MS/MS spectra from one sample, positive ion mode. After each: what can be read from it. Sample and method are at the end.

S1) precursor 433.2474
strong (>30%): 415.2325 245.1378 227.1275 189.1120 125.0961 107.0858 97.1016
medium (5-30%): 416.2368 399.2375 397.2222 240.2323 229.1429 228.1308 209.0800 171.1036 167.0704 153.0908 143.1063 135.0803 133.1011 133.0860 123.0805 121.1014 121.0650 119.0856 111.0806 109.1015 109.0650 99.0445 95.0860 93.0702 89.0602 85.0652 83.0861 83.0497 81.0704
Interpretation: Probably not a sample metabolite as such: magnesium adduct ion, MgC18H39N3O5S+. Observed at 4.1 min.

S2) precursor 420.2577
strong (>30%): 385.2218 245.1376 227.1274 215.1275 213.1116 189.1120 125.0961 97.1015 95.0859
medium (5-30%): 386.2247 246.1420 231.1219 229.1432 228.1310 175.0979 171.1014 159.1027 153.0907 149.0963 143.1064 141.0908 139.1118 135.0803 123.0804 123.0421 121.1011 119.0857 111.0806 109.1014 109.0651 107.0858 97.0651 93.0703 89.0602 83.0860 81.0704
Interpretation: Tentative composition C20H38NO8+. Observed at 4.1 min.
Annotated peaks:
- 385.2218 = C20H33O7+ (H2O + NH3 lost)
- 245.1376 = C12H21O5+ (C8H17NO3 lost)
- 231.1219 = C11H19O5+ (C9H19NO3 lost)
- 229.1432 = C12H21O4+ (C8H17NO4 lost)
- 227.1274 = C12H19O4+ (C8H19NO4 lost)
- 215.1275 = C11H19O4+
- 213.1116 = C11H17O4+
- 189.1120 = C9H17O4+
- 171.1014 = C9H15O3+
- 159.1027 = C8H15O3+
- 153.0907 = C9H13O2+
- 149.0963 = C10H13O+
- 143.1064 = C8H15O2+
- 141.0908 = C8H13O2+
- 139.1118 = C9H15O+
- 135.0803 = C9H11O+
- 125.0961 = C8H13O+
- 123.0804 = C8H11O+
- 121.1011 = C9H13+
- 119.0857 = C9H11+
- 111.0806 = C7H11O+
- 109.1014 = C8H13+
- 109.0651 = C7H9O+
- 107.0858 = C8H11+
- 97.1015 = C7H13+
- 97.0651 = C6H9O+
- 95.0859 = C7H11+
- 93.0703 = C7H9+
- 89.0602 = C4H9O2+
- 83.0860 = C6H11+
- 81.0704 = C6H9+

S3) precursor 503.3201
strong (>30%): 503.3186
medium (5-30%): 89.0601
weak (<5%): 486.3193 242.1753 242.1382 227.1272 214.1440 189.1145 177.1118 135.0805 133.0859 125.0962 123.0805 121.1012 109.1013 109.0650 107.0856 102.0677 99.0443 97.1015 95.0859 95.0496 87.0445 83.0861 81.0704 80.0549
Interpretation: Tentative composition C24H48NaO9+. This ion alone may not settle the call. Observed at 4.0 min.
Annotated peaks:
- 503.3186 = precursor
- 227.1272 = C12H19O4+
- 177.1118 = C8H17O4+
- 135.0805 = C9H11O+
- 125.0962 = C8H13O+
- 123.0805 = C8H11O+
- 121.1012 = C9H13+
- 109.1013 = C8H13+
- 109.0650 = C7H9O+
- 107.0856 = C8H11+
- 99.0443 = C5H7O2+
- 97.1015 = C7H13+
- 95.0859 = C7H11+
- 95.0496 = C6H7O+
- 89.0601 = C4H9O2+
- 87.0445 = C4H7O2+
- 83.0861 = C6H11+
- 81.0704 = C6H9+

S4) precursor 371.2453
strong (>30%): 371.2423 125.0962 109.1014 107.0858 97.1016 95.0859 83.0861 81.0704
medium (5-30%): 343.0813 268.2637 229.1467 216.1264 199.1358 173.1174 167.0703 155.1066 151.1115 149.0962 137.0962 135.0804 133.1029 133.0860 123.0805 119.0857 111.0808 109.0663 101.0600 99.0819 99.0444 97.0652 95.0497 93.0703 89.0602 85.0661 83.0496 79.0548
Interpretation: Fragments with one fitting formula: 149.0962 C10H13O+, 137.0962 C9H13O+, 125.0962 C8H13O+, 123.0805 C8H11O+, 119.0857 C9H11+, 111.0808 C7H11O+, 109.1014 C8H13+, 107.0858 C8H11+, 101.0600 C5H9O2+, 99.0444 C5H7O2+, 97.1016 C7H13+, 97.0652 C6H9O+, 95.0859 C7H11+, 95.0497 C6H7O+, 93.0703 C7H9+, 89.0602 C4H9O2+, 83.0861 C6H11+, 83.0496 C5H7O+, 81.0704 C6H9+, 79.0548 C6H7+. Often a marker: 89.0602 (polyethylene glycol unit); isomers are possible. Observed at 4.1 min.

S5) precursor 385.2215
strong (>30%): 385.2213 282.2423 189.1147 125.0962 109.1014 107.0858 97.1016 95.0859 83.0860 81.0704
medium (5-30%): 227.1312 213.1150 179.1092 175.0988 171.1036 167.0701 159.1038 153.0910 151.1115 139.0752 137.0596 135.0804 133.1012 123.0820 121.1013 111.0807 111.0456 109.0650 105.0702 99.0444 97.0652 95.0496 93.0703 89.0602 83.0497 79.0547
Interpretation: Tentative composition C20H33O7+. This ion alone may not settle the call. Observed at 4.1 min.
Annotated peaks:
- 385.2213 = precursor
- 167.0701 = C9H11O3+
- 153.0910 = C9H13O2+
- 151.1115 = C10H15O+
- 139.0752 = C8H11O2+
- 137.0596 = C8H9O2+
- 135.0804 = C9H11O+
- 125.0962 = C8H13O+
- 121.1013 = C9H13+
- 111.0807 = C7H11O+
- 109.1014 = C8H13+
- 109.0650 = C7H9O+
- 107.0858 = C8H11+
- 105.0702 = C8H9+
- 99.0444 = C5H7O2+
- 97.1016 = C7H13+
- 97.0652 = C6H9O+
- 95.0859 = C7H11+
- 95.0496 = C6H7O+
- 93.0703 = C7H9+
- 89.0602 = C4H9O2+
- 83.0860 = C6H11+
- 83.0497 = C5H7O+
- 81.0704 = C6H9+
- 79.0547 = C6H7+

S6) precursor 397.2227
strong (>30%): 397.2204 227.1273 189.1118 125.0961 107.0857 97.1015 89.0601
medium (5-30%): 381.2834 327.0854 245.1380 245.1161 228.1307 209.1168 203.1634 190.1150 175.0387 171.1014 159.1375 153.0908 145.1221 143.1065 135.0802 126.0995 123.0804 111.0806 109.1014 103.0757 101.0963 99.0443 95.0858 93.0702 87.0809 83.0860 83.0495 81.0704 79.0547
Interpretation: Tentative composition C21H33O7+. This ion alone may not settle the call. Observed at 4.0 min.
Annotated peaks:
- 397.2204 = precursor
- 245.1380 = C12H21O5+ (C9H12O2 lost)
- 227.1273 = C12H19O4+ (C9H14O3 lost)
- 209.1168 = C12H17O3+ (C9H16O4 lost)
- 189.1118 = C9H17O4+
- 175.0387 = C10H7O3+
- 171.1014 = C9H15O3+
- 159.1375 = C9H19O2+
- 153.0908 = C9H13O2+
- 145.1221 = C8H17O2+
- 143.1065 = C8H15O2+
- 135.0802 = C9H11O+
- 125.0961 = C8H13O+
- 123.0804 = C8H11O+
- 111.0806 = C7H11O+
- 109.1014 = C8H13+
- 107.0857 = C8H11+
- 103.0757 = C5H11O2+
- 101.0963 = C6H13O+
- 99.0443 = C5H7O2+
- 97.1015 = C7H13+
- 95.0858 = C7H11+
- 93.0702 = C7H9+
- 89.0601 = C4H9O2+
- 87.0809 = C5H11O+
- 83.0860 = C6H11+
- 83.0495 = C5H7O+
- 81.0704 = C6H9+
- 79.0547 = C6H7+

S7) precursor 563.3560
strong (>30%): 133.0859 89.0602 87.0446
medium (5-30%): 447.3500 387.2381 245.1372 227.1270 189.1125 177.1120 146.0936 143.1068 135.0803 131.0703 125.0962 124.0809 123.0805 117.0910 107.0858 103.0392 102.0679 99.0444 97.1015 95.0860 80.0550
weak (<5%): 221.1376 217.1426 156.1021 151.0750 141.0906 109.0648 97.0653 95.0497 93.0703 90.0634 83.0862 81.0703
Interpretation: Fragments with one fitting formula: 143.1068 C8H15O2+, 125.0962 C8H13O+, 107.0858 C8H11+, 103.0392 C4H7O3+, 99.0444 C5H7O2+, 97.1015 C7H13+, 95.0860 C7H11+, 89.0602 C4H9O2+, 87.0446 C4H7O2+. Often a marker: 89.0602 (polyethylene glycol unit); isomers are possible. Formula candidates: C32H51O8+, score 0.33. Observed at 4.1 min.

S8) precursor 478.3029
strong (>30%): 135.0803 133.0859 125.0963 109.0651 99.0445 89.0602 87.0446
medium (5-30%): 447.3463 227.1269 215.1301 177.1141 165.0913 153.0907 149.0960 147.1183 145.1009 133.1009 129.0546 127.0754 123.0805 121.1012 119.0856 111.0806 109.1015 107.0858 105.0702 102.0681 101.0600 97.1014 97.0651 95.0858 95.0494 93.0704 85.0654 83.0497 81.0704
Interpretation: Tentative composition C23H44NO9+. A better scan would help confirm this. Observed at 4.0 min.
Annotated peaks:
- 227.1269 = C12H19O4+
- 215.1301 = C14H17NO+•
- 177.1141 = C11H15NO+•
- 165.0913 = C10H13O2+
- 153.0907 = C9H13O2+
- 149.0960 = C10H13O+
- 145.1009 = C11H13+
- 135.0803 = C9H11O+
- 129.0546 = C6H9O3+
- 127.0754 = C7H11O2+
- 125.0963 = C8H13O+
- 123.0805 = C8H11O+
- 121.1012 = C9H13+
- 119.0856 = C9H11+
- 111.0806 = C7H11O+
- 109.1015 = C8H13+
- 109.0651 = C7H9O+
- 107.0858 = C8H11+
- 105.0702 = C8H9+
- 101.0600 = C5H9O2+
- 99.0445 = C5H7O2+
- 97.1014 = C7H13+
- 97.0651 = C6H9O+
- 95.0858 = C7H11+
- 95.0494 = C6H7O+
- 93.0704 = C7H9+
- 89.0602 = C4H9O2+
- 87.0446 = C4H7O2+
- 85.0654 = C5H9O+
- 83.0497 = C5H7O+
- 81.0704 = C6H9+

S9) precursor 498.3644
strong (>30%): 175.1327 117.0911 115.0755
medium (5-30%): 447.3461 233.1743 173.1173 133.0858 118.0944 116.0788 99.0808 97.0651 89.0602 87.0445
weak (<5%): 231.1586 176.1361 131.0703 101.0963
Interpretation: C24H52NO9+; most likely C24H48O9 as [M+NH4]+. No structure assigned. Observed at 4.0 min.
Annotated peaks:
- 233.1743 = C12H25O4+
- 231.1586 = C12H23O4+
- 175.1327 = C9H19O3+
- 173.1173 = C9H17O3+
- 131.0703 = C6H11O3+
- 117.0911 = C6H13O2+
- 115.0755 = C6H11O2+
- 101.0963 = C6H13O+
- 99.0808 = C6H11O+
- 97.0651 = C6H9O+
- 89.0602 = C4H9O2+
- 87.0445 = C4H7O2+

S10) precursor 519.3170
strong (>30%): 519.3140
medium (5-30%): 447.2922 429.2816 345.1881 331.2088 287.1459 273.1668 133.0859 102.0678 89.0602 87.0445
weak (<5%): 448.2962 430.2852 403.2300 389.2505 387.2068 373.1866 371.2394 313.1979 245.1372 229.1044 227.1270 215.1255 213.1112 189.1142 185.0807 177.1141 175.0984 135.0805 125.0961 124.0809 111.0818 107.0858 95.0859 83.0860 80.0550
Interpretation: Fragments with one fitting formula: 107.0858 C8H11+, 95.0859 C7H11+, 89.0602 C4H9O2+, 87.0445 C4H7O2+, 83.0860 C6H11+. Often a marker: 89.0602 (polyethylene glycol unit); isomers are possible. Observed at 3.9 min.

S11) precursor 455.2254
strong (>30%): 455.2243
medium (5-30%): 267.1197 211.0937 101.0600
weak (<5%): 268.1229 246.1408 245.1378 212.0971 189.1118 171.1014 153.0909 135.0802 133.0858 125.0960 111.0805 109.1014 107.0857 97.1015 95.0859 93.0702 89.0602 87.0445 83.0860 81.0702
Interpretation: Tentative composition C21H36NaO9+. Observed at 4.0 min.
Annotated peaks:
- 455.2243 = precursor
- 267.1197 = C12H20NaO5+ (C9H16O4 lost)
- 245.1378 = C12H21O5+
- 211.0937 = C9H16NaO4+
- 189.1118 = C9H17O4+
- 171.1014 = C9H15O3+
- 135.0802 = C9H11O+
- 125.0960 = C8H13O+
- 107.0857 = C8H11+
- 101.0600 = C5H9O2+
- 97.1015 = C7H13+
- 89.0602 = C4H9O2+
- 87.0445 = C4H7O2+
- 83.0860 = C6H11+

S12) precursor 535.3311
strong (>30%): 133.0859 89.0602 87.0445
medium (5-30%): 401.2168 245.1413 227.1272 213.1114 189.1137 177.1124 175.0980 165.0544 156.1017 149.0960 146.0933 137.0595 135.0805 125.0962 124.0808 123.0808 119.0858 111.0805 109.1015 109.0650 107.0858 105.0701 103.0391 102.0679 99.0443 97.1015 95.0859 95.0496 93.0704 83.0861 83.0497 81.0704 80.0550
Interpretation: Fragments with one fitting formula: 125.0962 C8H13O+, 123.0808 C8H11O+, 119.0858 C9H11+, 111.0805 C7H11O+, 109.1015 C8H13+, 109.0650 C7H9O+, 107.0858 C8H11+, 105.0701 C8H9+, 103.0391 C4H7O3+, 99.0443 C5H7O2+, 97.1015 C7H13+, 95.0859 C7H11+, 95.0496 C6H7O+, 93.0704 C7H9+, 89.0602 C4H9O2+, 87.0445 C4H7O2+, 83.0861 C6H11+, 83.0497 C5H7O+, 81.0704 C6H9+. Often a marker: 89.0602 (polyethylene glycol unit); isomers are possible. Observed at 4.1 min.

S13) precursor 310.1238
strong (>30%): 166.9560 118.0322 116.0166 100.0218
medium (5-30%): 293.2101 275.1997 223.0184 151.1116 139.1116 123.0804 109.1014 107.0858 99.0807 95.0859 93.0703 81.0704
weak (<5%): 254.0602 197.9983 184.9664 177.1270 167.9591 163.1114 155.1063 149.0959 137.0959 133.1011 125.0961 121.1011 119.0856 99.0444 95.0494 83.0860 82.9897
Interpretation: Fragments with one fitting formula: 109.1014 C8H13+, 107.0858 C8H11+, 99.0807 C6H11O+, 95.0859 C7H11+, 93.0703 C7H9+, 81.0704 C6H9+. Observed at 4.2 min.

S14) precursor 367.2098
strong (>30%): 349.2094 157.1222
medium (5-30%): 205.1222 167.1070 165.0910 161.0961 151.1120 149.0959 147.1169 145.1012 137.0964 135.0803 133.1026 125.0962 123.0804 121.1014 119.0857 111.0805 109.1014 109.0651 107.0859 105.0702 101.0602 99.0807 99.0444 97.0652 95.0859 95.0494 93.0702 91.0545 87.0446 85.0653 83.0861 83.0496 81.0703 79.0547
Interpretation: Tentative composition C20H31O6+. Observed at 4.2 min.
Annotated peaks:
- 205.1222 = C13H17O2+ (C7H14O4 lost)
- 167.1070 = C10H15O2+
- 165.0910 = C10H13O2+
- 161.0961 = C11H13O+
- 157.1222 = C9H17O2+
- 151.1120 = C10H15O+
- 149.0959 = C10H13O+
- 147.1169 = C11H15+
- 145.1012 = C11H13+
- 137.0964 = C9H13O+
- 135.0803 = C9H11O+
- 125.0962 = C8H13O+
- 123.0804 = C8H11O+
- 121.1014 = C9H13+
- 119.0857 = C9H11+
- 111.0805 = C7H11O+
- 109.1014 = C8H13+
- 109.0651 = C7H9O+
- 107.0859 = C8H11+
- 105.0702 = C8H9+
- 101.0602 = C5H9O2+
- 99.0807 = C6H11O+
- 99.0444 = C5H7O2+
- 97.0652 = C6H9O+
- 95.0859 = C7H11+
- 95.0494 = C6H7O+
- 93.0702 = C7H9+
- 91.0545 = C7H7+
- 87.0446 = C4H7O2+
- 85.0653 = C5H9O+
- 83.0861 = C6H11+
- 83.0496 = C5H7O+
- 81.0703 = C6H9+
- 79.0547 = C6H7+

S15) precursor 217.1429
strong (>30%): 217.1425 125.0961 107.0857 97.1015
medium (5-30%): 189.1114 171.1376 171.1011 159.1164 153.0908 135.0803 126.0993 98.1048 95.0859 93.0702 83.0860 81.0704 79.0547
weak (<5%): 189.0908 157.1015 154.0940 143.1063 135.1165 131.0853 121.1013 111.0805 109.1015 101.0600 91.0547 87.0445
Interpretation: [M+H]+ of C11H20O4; best candidate, uncertain: azelaic acid monoethyl ester, CCOC(=O)CCCCCCCC(=O)O. Observed at 4.0 min.
Annotated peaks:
- 217.1425 = precursor
- 189.1114 = C9H17O4+ (C2H4 lost)
- 171.1376 = C10H19O2+ (CH2O2 lost)
- 171.1011 = C9H15O3+ (C2H6O lost)
- 153.0908 = C9H13O2+ (C2H8O2 lost)
- 143.1063 = C8H15O2+ (C3H6O2 lost)
- 135.1165 = C10H15+ (CH6O4 lost)
- 135.0803 = C9H11O+ (C2H10O3 lost)
- 125.0961 = C8H13O+ (C3H8O3 lost)
- 107.0857 = C8H11+ (C3H10O4 lost)
- 101.0600 = C5H9O2+ (C6H12O2 lost)
- 97.1015 = C7H13+ (C4H8O4 lost)
- 95.0859 = C7H11+ (C4H10O4 lost)
- 93.0702 = C7H9+ (C4H12O4 lost)
- 87.0445 = C4H7O2+ (C7H14O2 lost)
- 83.0860 = C6H11+ (C5H10O4 lost)
- 81.0704 = C6H9+ (C5H12O4 lost)
- 79.0547 = C6H7+ (C5H14O4 lost)
Possible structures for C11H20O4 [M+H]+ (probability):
- azelaic acid monoethyl ester, CCOC(=O)CCCCCCCC(=O)O (0.54)
- Undecanedioic acid, O=C(O)CCCCCCCCCC(=O)O (0.03)
- not listed (0.43)

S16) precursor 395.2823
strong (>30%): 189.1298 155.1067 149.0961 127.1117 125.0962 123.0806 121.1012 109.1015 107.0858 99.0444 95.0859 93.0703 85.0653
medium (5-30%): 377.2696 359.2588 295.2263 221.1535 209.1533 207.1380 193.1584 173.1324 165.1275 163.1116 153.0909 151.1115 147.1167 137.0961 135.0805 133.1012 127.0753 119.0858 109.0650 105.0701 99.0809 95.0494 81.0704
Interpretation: Fragments with one fitting formula: 173.1324 C13H17+, 147.1167 C11H15+, 125.0962 C8H13O+, 123.0806 C8H11O+, 121.1012 C9H13+, 119.0858 C9H11+, 109.1015 C8H13+, 109.0650 C7H9O+, 107.0858 C8H11+, 105.0701 C8H9+, 99.0809 C6H11O+, 99.0444 C5H7O2+, 95.0859 C7H11+, 95.0494 C6H7O+, 93.0703 C7H9+, 85.0653 C5H9O+, 81.0704 C6H9+. Formula candidates: C20H43O5S+, score 0.18. Observed at 4.1 min.

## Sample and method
Source given for the study: environmental samples
Instrument: Q Exactive
Material: surface swab
Setting: roommates apartment
Extract: 50% ethanol swab
Study: MS Human Habitat Group 4
